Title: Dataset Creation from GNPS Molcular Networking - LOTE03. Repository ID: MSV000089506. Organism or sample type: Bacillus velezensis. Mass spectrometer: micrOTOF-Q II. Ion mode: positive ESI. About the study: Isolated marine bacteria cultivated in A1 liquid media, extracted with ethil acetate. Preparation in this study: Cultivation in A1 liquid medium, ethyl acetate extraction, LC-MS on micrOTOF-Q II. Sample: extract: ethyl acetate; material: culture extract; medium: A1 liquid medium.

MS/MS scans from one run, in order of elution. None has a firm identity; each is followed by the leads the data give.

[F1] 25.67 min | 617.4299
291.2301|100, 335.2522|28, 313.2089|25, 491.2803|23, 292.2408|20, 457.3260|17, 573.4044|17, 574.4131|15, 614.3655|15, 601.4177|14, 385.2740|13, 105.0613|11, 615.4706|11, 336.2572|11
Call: The ion is C33H61O10+. A better scan would help confirm this.

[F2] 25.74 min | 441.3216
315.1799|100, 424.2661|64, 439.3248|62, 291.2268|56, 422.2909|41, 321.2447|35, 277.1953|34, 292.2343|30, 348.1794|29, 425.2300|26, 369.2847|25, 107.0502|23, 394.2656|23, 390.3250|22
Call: By mass alone: 107.0502 C7H7O+.

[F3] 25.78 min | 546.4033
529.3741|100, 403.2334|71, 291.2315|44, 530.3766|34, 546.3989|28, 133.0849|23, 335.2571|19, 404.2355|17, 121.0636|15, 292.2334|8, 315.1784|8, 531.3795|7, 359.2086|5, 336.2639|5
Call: C29H56NO8+; most likely C29H52O8 as [M+NH4]+. No structure assigned. Class: Benzene and substituted derivatives. Estimated probability 0.89.
Structure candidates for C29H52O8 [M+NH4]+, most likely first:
CCCCCCC(C)(C)c1ccc(OCCOCCOCCOCCOCCOCCOCCO)cc1, p=0.08
CCCCCCCCCc1ccc(OCCOCCOCCOCCOCCOCCOCCO)cc1, p=0.05
none of these, p=0.87
Peak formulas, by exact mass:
546.3989 = C29H56NO8+ (precursor)
529.3741 = C29H53O8+ loss of NH3
403.2334 = C20H35O8+
359.2086 = C18H31O7+
315.1784 = C16H27O6+
291.2315 = C19H31O2+

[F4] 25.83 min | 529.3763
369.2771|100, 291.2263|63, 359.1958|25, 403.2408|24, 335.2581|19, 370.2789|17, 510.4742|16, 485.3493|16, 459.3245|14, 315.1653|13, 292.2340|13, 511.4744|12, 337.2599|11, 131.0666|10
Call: Best ion formula, uncertain: C29H53O8+. This ion alone may not settle the call. Much of the strong signal is not assigned to this ion.

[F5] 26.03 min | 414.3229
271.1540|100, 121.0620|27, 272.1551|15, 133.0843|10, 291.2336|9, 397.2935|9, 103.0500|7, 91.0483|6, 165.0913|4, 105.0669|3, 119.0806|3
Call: C23H44NO5+; most likely C23H40O5 as [M+NH4]+. No structure assigned. A better scan would help confirm this. Estimated probability 0.87.
Structure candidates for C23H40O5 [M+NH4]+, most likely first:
CCCCCCC(C)(C)c1ccc(OCCOCCOCCOCCO)cc1, p=0.39
nonoxynol 4, CCCCCCCCCc1ccc(OCCOCCOCCOCCO)cc1, p=0.09
none of these, p=0.52
Peak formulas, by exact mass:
397.2935 = C23H41O5+ loss of NH3
271.1540 = C14H23O5+

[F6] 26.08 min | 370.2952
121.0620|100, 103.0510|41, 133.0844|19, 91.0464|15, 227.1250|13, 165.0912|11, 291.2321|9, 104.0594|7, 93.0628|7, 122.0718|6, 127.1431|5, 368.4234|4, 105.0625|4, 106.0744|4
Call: Best ion formula, uncertain: C21H40NO4+. A better scan would help confirm this. Much of the strong signal is not assigned to this ion.

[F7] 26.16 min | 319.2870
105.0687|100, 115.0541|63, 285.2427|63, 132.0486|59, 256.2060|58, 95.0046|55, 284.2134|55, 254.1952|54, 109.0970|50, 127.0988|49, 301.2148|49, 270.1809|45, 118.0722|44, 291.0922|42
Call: By mass alone: 115.0541 C9H7+.

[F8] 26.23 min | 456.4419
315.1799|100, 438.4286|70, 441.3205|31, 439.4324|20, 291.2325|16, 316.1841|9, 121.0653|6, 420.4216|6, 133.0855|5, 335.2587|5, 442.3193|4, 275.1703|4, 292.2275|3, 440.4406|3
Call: Best ion formula, uncertain: C28H58NO3+. Much of the strong signal is not assigned to this ion.

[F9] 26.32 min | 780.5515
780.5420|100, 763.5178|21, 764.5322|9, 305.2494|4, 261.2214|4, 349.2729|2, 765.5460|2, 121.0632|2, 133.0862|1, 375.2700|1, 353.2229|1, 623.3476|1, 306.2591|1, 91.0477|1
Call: C40H78NO13+; most likely C40H74O13 as [M+NH4]+. No structure assigned. Estimated probability 0.86.
Structure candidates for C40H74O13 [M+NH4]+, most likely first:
CCCCCCCCCCc1ccc(OCCOCCOCCOCCOCCOCCOCCOCCOCCOCCOCCOCCO)cc1 (in silico), p=0.14
CCCCCCCCCc1cc(C)ccc1OCCOCCOCCOCCOCCOCCOCCOCCOCCOCCOCCOCCO, p=0.04
none of these, p=0.82
Peak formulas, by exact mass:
780.5420 = C40H78NO13+ (precursor)
763.5178 = C40H75O13+ loss of NH3
375.2700 = C27H35O+
349.2729 = C22H37O3+
305.2494 = C20H33O2+
261.2214 = C18H29O+
133.0862 = C6H13O3+

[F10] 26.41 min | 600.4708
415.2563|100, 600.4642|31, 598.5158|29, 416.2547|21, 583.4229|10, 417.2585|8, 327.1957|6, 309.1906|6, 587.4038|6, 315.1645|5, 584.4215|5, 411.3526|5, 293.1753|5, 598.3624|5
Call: [M+NH4]+ of C30H62O10; a weak lead is Polidocanol, CCCCCCCCCCCCOCCOCCOCCOCCOCCOCCOCCOCCOCCO or something close to it. A better scan would help confirm this. Estimated probability 0.51.
Structure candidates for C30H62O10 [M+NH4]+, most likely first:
Polidocanol, CCCCCCCCCCCCOCCOCCOCCOCCOCCOCCOCCOCCOCCO, p=0.51
none of these, p=0.49
Peak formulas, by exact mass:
600.4642 = C30H66NO10+ (precursor)
415.2563 = C18H39O10+
315.1645 = C12H27O9+
309.1906 = C14H29O7+
293.1753 = C17H25O4+

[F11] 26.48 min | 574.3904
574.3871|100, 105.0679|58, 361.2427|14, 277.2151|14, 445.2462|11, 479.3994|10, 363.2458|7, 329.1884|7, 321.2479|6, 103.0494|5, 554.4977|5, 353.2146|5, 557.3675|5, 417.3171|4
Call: By mass alone: 103.0494 C3H7N2O2+.

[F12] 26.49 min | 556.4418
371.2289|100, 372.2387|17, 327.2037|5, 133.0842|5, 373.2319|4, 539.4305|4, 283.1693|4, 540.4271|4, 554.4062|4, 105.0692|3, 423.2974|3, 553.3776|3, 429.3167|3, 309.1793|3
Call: Best ion formula, uncertain: C28H62NO9+. Estimated probability 0.69.
Structure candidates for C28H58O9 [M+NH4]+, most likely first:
Octaethylene glycol monododecyl ether, CCCCCCCCCCCCOCCOCCOCCOCCOCCOCCOCCOCCO, p=0.47
none of these, p=0.53
Peak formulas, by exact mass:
371.2289 = C16H35O9+
327.2037 = C14H31O8+

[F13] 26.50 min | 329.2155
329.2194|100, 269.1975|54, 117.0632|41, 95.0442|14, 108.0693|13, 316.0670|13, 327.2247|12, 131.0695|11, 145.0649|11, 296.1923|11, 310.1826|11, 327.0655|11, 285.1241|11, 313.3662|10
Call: Unassigned.

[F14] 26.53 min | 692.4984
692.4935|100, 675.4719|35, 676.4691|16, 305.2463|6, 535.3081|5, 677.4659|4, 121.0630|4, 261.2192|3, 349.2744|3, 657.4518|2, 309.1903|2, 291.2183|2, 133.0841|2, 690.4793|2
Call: Best ion formula, uncertain: C36H70NO11+. Estimated probability 0.79.
Peak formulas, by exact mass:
692.4935 = C36H70NO11+ (precursor)
676.4691 = C35H66NO11+ loss of CH4
675.4719 = C36H67O11+ loss of NH3
535.3081 = C26H47O11+
349.2744 = C22H37O3+
309.1903 = C14H29O7+
305.2463 = C20H33O2+
291.2183 = C15H31O5+

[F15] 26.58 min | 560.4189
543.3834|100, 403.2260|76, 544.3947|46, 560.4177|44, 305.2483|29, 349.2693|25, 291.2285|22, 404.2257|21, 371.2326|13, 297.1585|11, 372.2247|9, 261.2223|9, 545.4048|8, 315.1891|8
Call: Best ion formula, uncertain: C30H58NO8+. A better scan would help confirm this. Much of the strong signal is not assigned to this ion.
